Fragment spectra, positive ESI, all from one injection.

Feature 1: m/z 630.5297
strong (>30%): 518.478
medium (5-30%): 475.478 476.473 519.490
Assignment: Likely inorganic or metal-containing ion. A better scan would help confirm this. Confidence 0.78. It comes off at 1967 s.

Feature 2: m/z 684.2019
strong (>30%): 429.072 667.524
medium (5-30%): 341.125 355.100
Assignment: Likely siloxane background ion. A better scan would help confirm this. Confidence 0.93. It comes off at 1972 s.

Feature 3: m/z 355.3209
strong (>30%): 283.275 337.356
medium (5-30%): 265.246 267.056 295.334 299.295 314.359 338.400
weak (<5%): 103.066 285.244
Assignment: Ion formula C22H43O3+; adduct and structure open. A better scan would help confirm this. Some main peaks are unassigned, so the spectrum may be mixed. It comes off at 1973 s.

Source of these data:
Organism or sample type: Homo sapiens
Acquired on: LTQ Orbitrap Velos
Sample: method: lipidomics, positive mode; time: 12 hours; material: Calu-3 2B4 cells; treatment: icMERS-CoV infection
Data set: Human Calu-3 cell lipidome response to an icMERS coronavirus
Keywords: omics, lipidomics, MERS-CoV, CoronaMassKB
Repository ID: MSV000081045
